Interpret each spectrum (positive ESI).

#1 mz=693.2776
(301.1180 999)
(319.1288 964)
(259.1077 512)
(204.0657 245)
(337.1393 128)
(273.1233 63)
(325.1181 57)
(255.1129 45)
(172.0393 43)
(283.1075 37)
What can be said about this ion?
Likely formula C35H40N4O11 ([M+H]+, ion C35H41N4O11+). Confidence 0.71. RT = 2.8 min.
Peak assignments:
  m/z 172.0393 C10H6NO2+
  m/z 204.0657 C11H10NO3+
  m/z 255.1129 C15H15N2O2+
  m/z 259.1077 C14H15N2O3+
  m/z 273.1233 C15H17N2O3+
  m/z 301.1180 C16H17N2O4+
  m/z 319.1288 C16H19N2O5+
  m/z 325.1181 C18H17N2O4+
  m/z 337.1393 C16H21N2O6+

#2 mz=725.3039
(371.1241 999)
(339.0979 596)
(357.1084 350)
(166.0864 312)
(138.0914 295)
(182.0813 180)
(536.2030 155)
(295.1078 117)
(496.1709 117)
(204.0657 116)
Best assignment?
Low-mass fragments fit 138.0914 C8H12NO+. RT = 2.8 min

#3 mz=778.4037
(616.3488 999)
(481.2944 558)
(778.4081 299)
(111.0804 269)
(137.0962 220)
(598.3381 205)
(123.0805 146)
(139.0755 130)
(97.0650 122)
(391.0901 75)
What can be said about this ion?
Tentative composition C40H60NO14+. Confidence 0.58. RT = 2.8 min.
Peak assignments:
  m/z 97.0650 C6H9O+
  m/z 111.0804 C7H11O+
  m/z 123.0805 C8H11O+
  m/z 137.0962 C9H13O+
  m/z 139.0755 C8H11O2+
  m/z 481.2944 C30H41O5+
  m/z 598.3381 C34H48NO8+
  m/z 616.3488 C34H50NO9+
  m/z 778.4081 precursor

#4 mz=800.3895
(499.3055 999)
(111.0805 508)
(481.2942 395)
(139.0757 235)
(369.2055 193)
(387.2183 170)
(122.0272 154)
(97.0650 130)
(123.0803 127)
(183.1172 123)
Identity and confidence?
Likely formula C39H61NO14S ([M+H]+, ion C39H62NO14S+). Confidence 0.74. RT = 2.8 min.
Peak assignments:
  m/z 97.0650 C6H9O+
  m/z 111.0805 C7H11O+
  m/z 122.0272 C3H8NO2S+
  m/z 123.0803 C8H11O+
  m/z 139.0757 C8H11O2+
  m/z 183.1172 C14H15+
  m/z 369.2055 C23H29O4+
  m/z 387.2183 C23H31O5+
  m/z 481.2942 C30H41O5+
  m/z 499.3055 C30H43O6+
Possible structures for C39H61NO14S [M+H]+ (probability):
  0.14 CC1(C)C(=O)C(OC2OC(CO)C(O)C(O)C2O)CC2C1=CCC1C2(C)C(=O)CC2(C)C(C(C)(O)C(=O)CC(SCC(N)C(=O)O)C(C)(C)O)C(O)CC12C (in silico)
  0.86 not listed

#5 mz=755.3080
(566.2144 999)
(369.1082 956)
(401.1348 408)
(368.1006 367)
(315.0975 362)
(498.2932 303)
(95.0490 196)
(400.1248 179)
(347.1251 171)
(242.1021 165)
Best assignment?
Low-mass fragments fit 95.0490 C6H7O+. Ranked ion formulas (unconfirmed): C31H51N2O19+ (score 0.20, explains 100%). RT = 2.8 min

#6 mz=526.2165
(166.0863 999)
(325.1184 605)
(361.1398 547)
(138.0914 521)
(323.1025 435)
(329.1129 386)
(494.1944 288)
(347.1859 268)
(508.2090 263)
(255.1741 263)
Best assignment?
Likely formula C27H31N3O8 ([M+H]+, ion C27H32N3O8+). Class: Tetrapyrroles and derivatives. Confidence 0.85. RT = 2.8 min.
Peak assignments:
  m/z 138.0914 C8H12NO+
  m/z 166.0863 C9H12NO2+
  m/z 255.1741 C18H23O+
  m/z 323.1025 C18H15N2O4+
  m/z 325.1184 C18H17N2O4+
  m/z 329.1129 C17H17N2O5+
  m/z 347.1859 C20H27O5+
  m/z 361.1398 C18H21N2O6+
  m/z 494.1944 C26H28N3O7+ (CH4O lost)
  m/z 508.2090 C27H30N3O7+ (H2O lost)

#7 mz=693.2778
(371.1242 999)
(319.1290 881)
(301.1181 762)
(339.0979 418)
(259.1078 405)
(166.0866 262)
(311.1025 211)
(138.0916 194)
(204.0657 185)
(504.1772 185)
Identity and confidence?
Likely formula C35H40N4O11 ([M+H]+, ion C35H41N4O11+). Confidence 0.78. RT = 2.9 min.
Peak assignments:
  m/z 138.0916 C8H12NO+
  m/z 166.0866 C9H12NO2+
  m/z 204.0657 C11H10NO3+
  m/z 259.1078 C14H15N2O3+
  m/z 301.1181 C16H17N2O4+
  m/z 311.1025 C17H15N2O4+
  m/z 319.1290 C16H19N2O5+
  m/z 339.0979 C18H15N2O5+
  m/z 371.1242 C19H19N2O6+
  m/z 504.1772 C27H26N3O7+

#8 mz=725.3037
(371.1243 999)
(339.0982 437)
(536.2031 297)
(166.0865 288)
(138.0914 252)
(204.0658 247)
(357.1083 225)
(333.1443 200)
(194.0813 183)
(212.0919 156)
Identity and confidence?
Tentative composition C36H45N4O12+. Another ion of the same compound would help confirm this. Confidence 0.74. RT = 2.9 min.
Peak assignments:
  m/z 138.0914 C8H12NO+
  m/z 166.0865 C9H12NO2+
  m/z 194.0813 C10H12NO3+
  m/z 204.0658 C11H10NO3+
  m/z 212.0919 C10H14NO4+
  m/z 333.1443 C17H21N2O5+
  m/z 357.1083 C18H17N2O6+
  m/z 371.1243 C19H19N2O6+
  m/z 536.2031 C28H30N3O8+

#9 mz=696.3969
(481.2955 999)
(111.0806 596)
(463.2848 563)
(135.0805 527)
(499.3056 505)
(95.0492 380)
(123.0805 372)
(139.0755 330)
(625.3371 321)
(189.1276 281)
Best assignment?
Likely formula C36H54O12 ([M+NH4]+, ion C36H58NO12+). Class: Steroids and steroid derivatives. Confidence 0.99. RT = 2.9 min.
Peak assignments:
  m/z 95.0492 C6H7O+
  m/z 111.0806 C7H11O+
  m/z 123.0805 C8H11O+
  m/z 135.0805 C9H11O+
  m/z 139.0755 C8H11O2+
  m/z 189.1276 C13H17O+
  m/z 499.3056 C30H43O6+
  m/z 625.3371 C36H49O9+ (H9NO3 lost)
Possible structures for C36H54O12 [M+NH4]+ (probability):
  0.12 arvenin III, CC(C)(O)C=CC(=O)C(C)(O)C1C(O)CC2(C)C3CC=C4C(CC(OC5OC(CO)C(O)C(O)C5O)C(=O)C4(C)C)C3(C)C(=O)CC12C
  0.88 not listed

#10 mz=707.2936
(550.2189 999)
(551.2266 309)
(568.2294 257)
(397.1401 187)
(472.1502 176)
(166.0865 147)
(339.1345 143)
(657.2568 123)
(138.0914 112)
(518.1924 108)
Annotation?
Likely formula C36H42N4O11 ([M+H]+, ion C36H43N4O11+). Confidence 0.76. RT = 2.9 min.
Peak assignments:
  m/z 138.0914 C8H12NO+
  m/z 166.0865 C9H12NO2+
  m/z 339.1345 C19H19N2O4+
  m/z 397.1401 C21H21N2O6+
  m/z 472.1502 C26H22N3O6+
  m/z 518.1924 C28H28N3O7+
  m/z 550.2189 C29H32N3O8+
  m/z 568.2294 C29H34N3O9+
  m/z 657.2568 C35H37N4O9+ (CH6O2 lost)

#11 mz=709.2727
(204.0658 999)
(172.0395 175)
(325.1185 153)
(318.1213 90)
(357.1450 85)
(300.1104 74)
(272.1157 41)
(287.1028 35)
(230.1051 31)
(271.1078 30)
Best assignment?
Tentative composition C35H41N4O12+. Confidence 0.58. RT = 2.9 min.
Peak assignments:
  m/z 172.0395 C10H6NO2+
  m/z 204.0658 C11H10NO3+
  m/z 325.1185 C18H17N2O4+
  m/z 357.1450 C19H21N2O5+
Possible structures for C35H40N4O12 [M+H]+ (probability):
  0.12 COC(=O)C1C(=O)c2c([nH]c(Cc3[nH]c(C=O)c(C)c3CCO)c2C)C1c1[nH]c(CC2NC(=O)C(C(O)CO)=C2C(=O)O)c(C)c1CCC(=O)O (in silico)
  0.88 not listed

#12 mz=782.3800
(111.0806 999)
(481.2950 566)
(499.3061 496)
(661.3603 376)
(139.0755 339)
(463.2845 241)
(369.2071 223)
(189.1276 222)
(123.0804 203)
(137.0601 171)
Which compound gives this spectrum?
Likely formula C39H59NO13S ([M+H]+, ion C39H60NO13S+). This scan alone may not settle the call. Confidence 0.74. RT = 3.0 min.
Peak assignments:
  m/z 111.0806 C7H11O+
  m/z 123.0804 C8H11O+
  m/z 137.0601 C8H9O2+
  m/z 139.0755 C8H11O2+
  m/z 189.1276 C13H17O+
  m/z 369.2071 C23H29O4+
  m/z 463.2845 C30H39O4+
  m/z 481.2950 C30H41O5+
  m/z 499.3061 C30H43O6+

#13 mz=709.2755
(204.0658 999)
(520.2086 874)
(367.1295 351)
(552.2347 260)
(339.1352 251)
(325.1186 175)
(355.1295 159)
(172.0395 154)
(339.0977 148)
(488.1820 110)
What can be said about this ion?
Ranked ion formulas (unconfirmed): C40H41N2O10+ (score 0.11, explains 100%). RT = 3.0 min

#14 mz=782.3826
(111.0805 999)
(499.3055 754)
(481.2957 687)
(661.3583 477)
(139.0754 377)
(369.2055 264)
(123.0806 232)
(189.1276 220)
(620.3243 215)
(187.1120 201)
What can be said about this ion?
Tentative composition C39H60NO13S+. This scan alone may not settle the call. Confidence 0.70. RT = 3.0 min.
Peak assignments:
  m/z 111.0805 C7H11O+
  m/z 123.0806 C8H11O+
  m/z 139.0754 C8H11O2+
  m/z 187.1120 C13H15O+
  m/z 189.1276 C13H17O+
  m/z 369.2055 C23H29O4+
  m/z 481.2957 C30H41O5+
  m/z 499.3055 C30H43O6+
  m/z 620.3243 C33H50NO8S+
  m/z 661.3583 C36H53O11+

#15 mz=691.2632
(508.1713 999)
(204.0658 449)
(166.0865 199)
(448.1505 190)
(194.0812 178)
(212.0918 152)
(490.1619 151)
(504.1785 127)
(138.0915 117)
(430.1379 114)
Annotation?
Low-mass fragments fit 138.0915 C8H12NO+. RT = 3.0 min

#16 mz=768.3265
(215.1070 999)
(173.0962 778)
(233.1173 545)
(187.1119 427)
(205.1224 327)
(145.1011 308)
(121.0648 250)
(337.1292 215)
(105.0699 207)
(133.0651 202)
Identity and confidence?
Low-mass fragments fit 145.1011 C11H13+, 121.0648 C8H9O+, 105.0699 C8H9+. RT = 3.0 min

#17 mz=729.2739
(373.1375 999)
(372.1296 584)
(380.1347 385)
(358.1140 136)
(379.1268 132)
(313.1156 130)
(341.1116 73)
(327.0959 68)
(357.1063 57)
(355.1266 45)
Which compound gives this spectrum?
Likely formula C36H42N4O11 ([M+Na]+, ion C36H42N4NaO11+). Another ion of the same compound would help confirm this. Confidence 0.70. RT = 3.1 min.
Peak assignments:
  m/z 327.0959 C15H16N2NaO5+
  m/z 341.1116 C16H18N2NaO5+
  m/z 357.1063 C16H18N2NaO6+
  m/z 358.1140 C15H20NO9+
  m/z 372.1296 C16H22NO9+
  m/z 373.1375 C17H22N2NaO6+
  m/z 380.1347 C18H22NO8+

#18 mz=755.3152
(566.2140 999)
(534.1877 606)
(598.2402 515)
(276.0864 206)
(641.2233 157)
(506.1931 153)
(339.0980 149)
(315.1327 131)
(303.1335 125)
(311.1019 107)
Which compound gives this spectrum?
Unknown. RT = 3.1 min

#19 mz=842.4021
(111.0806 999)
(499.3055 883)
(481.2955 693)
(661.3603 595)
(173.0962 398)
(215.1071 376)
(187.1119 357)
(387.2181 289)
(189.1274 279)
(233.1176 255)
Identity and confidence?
Tentative composition C41H64NO15S+. Confidence 0.69. RT = 3.1 min.
Peak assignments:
  m/z 111.0806 C7H11O+
  m/z 173.0962 C12H13O+
  m/z 187.1119 C13H15O+
  m/z 189.1274 C13H17O+
  m/z 215.1071 C14H15O2+
  m/z 233.1176 C14H17O3+
  m/z 387.2181 C23H31O5+
  m/z 481.2955 C30H41O5+
  m/z 499.3055 C30H43O6+

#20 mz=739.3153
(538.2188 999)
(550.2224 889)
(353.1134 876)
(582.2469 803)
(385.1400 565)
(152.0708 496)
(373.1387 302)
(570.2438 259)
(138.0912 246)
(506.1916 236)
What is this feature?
Low-mass fragments fit 152.0708 C8H10NO2+. RT = 3.1 min

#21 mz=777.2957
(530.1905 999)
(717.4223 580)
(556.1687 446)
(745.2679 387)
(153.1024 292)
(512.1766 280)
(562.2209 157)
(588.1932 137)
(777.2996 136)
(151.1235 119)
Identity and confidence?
Precursor loses CH4O to 745.2679. Low-mass fragments fit 153.1024 C8H13N2O+, 151.1235 C9H15N2+. RT = 3.1 min

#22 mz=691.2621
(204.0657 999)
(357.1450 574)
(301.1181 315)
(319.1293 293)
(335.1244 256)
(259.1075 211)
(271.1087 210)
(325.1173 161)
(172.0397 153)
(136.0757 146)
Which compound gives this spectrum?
Low-mass fragments fit 136.0757 C8H10NO+. Ranked ion formulas (unconfirmed): C35H39N4O11+ (score 0.09, explains 100%). RT = 3.1 min

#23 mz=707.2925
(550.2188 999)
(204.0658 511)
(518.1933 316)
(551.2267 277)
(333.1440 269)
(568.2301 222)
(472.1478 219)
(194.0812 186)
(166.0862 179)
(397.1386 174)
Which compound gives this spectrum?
Likely formula C36H42N4O11 ([M+H]+, ion C36H43N4O11+). Confidence 0.73. RT = 3.1 min.
Peak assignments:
  m/z 166.0862 C9H12NO2+
  m/z 194.0812 C10H12NO3+
  m/z 204.0658 C11H10NO3+
  m/z 333.1440 C17H21N2O5+
  m/z 397.1386 C21H21N2O6+
  m/z 472.1478 C23H24N2O9+•
  m/z 518.1933 C28H28N3O7+
  m/z 550.2188 C29H32N3O8+
  m/z 568.2301 C29H34N3O9+

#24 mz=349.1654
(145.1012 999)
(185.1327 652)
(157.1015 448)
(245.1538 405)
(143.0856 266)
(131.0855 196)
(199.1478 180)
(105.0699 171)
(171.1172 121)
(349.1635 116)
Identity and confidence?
Tentative composition C19H25O6+. Confidence 0.51. RT = 3.2 min.
Peak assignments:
  m/z 105.0699 C8H9+
  m/z 131.0855 C10H11+
  m/z 143.0856 C11H11+
  m/z 145.1012 C11H13+
  m/z 157.1015 C12H13+
  m/z 171.1172 C13H15+
  m/z 185.1327 C14H17+
  m/z 199.1478 C15H19+
  m/z 245.1538 C16H21O2+
  m/z 349.1635 precursor

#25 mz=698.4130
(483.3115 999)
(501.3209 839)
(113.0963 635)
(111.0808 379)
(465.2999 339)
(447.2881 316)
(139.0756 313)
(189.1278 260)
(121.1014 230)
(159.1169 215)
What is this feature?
Ion formula C36H60NO12+; adduct and structure open. Class: Steroids and steroid derivatives. Confidence 0.95. RT = 3.2 min.
Peak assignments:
  m/z 111.0808 C7H11O+
  m/z 113.0963 C7H13O+
  m/z 121.1014 C9H13+
  m/z 139.0756 C8H11O2+
  m/z 159.1169 C12H15+
  m/z 189.1278 C13H17O+
  m/z 501.3209 C30H45O6+

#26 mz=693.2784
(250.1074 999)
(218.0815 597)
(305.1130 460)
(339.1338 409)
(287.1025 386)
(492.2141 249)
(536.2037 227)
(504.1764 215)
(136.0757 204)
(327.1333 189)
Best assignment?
Tentative composition C35H41N4O11+. Another ion of the same compound would help confirm this. Confidence 0.78. RT = 3.2 min.
Peak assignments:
  m/z 136.0757 C8H10NO+
  m/z 218.0815 C12H12NO3+
  m/z 250.1074 C13H16NO4+
  m/z 287.1025 C15H15N2O4+
  m/z 305.1130 C15H17N2O5+
  m/z 327.1333 C18H19N2O4+
  m/z 339.1338 C19H19N2O4+
  m/z 492.2141 C27H30N3O6+
  m/z 504.1764 C27H26N3O7+
  m/z 536.2037 C28H30N3O8+

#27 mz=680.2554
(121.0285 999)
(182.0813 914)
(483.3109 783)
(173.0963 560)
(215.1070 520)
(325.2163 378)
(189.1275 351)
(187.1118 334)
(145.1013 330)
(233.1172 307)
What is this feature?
Low-mass fragments fit 145.1013 C11H13+. RT = 3.2 min

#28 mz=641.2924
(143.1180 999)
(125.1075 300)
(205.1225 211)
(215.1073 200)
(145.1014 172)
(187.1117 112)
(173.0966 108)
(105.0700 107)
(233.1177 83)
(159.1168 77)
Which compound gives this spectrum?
Low-mass fragments fit 159.1168 C12H15+, 145.1014 C11H13+, 143.1180 C7H15N2O+, 125.1075 C7H13N2+, 105.0700 C8H9+. Ranked ion formulas (unconfirmed): C30H45N2O13+ (score 0.47, explains 94%). RT = 3.2 min

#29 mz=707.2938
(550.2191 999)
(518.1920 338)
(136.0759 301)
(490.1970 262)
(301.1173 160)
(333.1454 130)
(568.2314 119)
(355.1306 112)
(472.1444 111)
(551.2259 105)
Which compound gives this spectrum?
Likely formula C36H42N4O11 ([M+H]+, ion C36H43N4O11+). This scan alone may not settle the call. Confidence 0.71. RT = 3.2 min.
Peak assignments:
  m/z 136.0759 C8H10NO+
  m/z 301.1173 C16H17N2O4+
  m/z 333.1454 C17H21N2O5+
  m/z 355.1306 C19H19N2O5+
  m/z 472.1444 C18H24N4O11+•
  m/z 490.1970 C27H28N3O6+
  m/z 518.1920 C28H28N3O7+
  m/z 550.2191 C29H32N3O8+

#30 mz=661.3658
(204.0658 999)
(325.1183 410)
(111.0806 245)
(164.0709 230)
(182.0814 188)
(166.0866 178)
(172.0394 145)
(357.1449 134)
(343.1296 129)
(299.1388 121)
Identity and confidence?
Low-mass fragments fit 111.0806 C7H11O+. RT = 3.2 min

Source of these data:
Organism: Cucumis melo
Acquired on: Q Exactive
Sample metadata: material: leaf 6; treatment: Bacillus FZB42
Project: bacterized plants
MassIVE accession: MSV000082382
